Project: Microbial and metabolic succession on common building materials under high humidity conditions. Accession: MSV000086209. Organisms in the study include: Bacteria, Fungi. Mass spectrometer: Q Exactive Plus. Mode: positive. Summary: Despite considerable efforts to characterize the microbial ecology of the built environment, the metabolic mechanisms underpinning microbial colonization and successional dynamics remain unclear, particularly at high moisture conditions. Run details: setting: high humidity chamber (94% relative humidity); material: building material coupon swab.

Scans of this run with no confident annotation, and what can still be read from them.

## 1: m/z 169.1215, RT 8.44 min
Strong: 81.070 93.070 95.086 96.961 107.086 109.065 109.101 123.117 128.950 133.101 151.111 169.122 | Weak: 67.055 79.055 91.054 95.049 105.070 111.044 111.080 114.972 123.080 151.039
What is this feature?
Ion C10H17O2+, likely [M+H]+ of C10H16O2; structure open.
Fragment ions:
  67.055 C5H7+
  79.055 C6H7+
  81.070 C6H9+
  91.054 C7H7+
  93.070 C7H9+
  95.049 C6H7O+
  95.086 C7H11+
  105.070 C8H9+
  107.086 C8H11+
  109.065 C7H9O+
  109.101 C8H13+
  111.044 C6H7O2+
  111.080 C7H11O+
  123.080 C8H11O+
  123.117 C9H15+
  133.101 C10H13+
  151.111 C10H15O+
  169.122 C10H17O2+ (precursor)

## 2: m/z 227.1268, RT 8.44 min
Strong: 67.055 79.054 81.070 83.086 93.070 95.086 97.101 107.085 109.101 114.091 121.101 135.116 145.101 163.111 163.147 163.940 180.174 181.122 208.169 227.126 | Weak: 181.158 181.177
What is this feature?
Tentative composition C12H19O4+. May be an in-source fragment.
Fragment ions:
  67.055 C5H7+
  79.054 C6H7+
  81.070 C6H9+
  83.086 C6H11+
  93.070 C7H9+
  95.086 C7H11+
  97.101 C7H13+
  107.085 C8H11+
  109.101 C8H13+
  121.101 C9H13+
  135.116 C10H15+
  145.101 C11H13+
  163.111 C11H15O+
  181.122 C11H17O2+
  227.126 C12H19O4+ (precursor)

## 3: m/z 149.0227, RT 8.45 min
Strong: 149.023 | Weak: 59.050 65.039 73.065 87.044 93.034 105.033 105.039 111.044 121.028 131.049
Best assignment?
The ion is C8H5O3+.

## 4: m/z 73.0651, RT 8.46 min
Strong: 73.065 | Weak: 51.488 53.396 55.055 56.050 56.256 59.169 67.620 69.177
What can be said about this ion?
Ion C4H9O+, likely [M+H]+ of C4H8O; structure open.

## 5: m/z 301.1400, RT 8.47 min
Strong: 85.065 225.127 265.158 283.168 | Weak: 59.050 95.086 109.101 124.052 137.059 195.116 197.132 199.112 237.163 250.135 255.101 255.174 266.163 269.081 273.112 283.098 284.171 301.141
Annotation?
Tentative composition C16H22NaO4+. Much of the strong signal is not assigned to this ion.

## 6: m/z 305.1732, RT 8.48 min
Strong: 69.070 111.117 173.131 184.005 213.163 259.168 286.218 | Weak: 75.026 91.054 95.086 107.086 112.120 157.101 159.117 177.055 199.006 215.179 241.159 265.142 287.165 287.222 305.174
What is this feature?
Ion C18H25O4+, likely [M+H]+ of C18H24O4; structure open.
Fragment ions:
  69.070 C5H9+
  91.054 C7H7+
  95.086 C7H11+
  107.086 C8H11+
  111.117 C8H15+
  157.101 C12H13+
  159.117 C12H15+
  173.131 C13H17+
  177.055 C10H9O3+
  213.163 C16H21+
  215.179 C16H23+
  241.159 C17H21O+
  259.168 C17H23O2+
  265.142 C15H21O4+
  287.165 C18H23O3+
  305.174 C18H25O4+ (precursor)

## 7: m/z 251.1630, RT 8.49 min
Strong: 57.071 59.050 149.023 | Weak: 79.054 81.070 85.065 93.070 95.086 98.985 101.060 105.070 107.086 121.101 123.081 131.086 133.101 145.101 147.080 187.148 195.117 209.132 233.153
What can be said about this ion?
Ion C15H23O3+, likely [M+H]+ of C15H22O3; structure open.

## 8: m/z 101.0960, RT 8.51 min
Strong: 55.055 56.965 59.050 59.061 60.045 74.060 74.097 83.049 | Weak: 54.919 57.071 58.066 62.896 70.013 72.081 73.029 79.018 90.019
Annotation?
Ion C6H13O+, likely [M+H]+ of C6H12O; structure open. Much of the strong signal is not assigned to this ion.
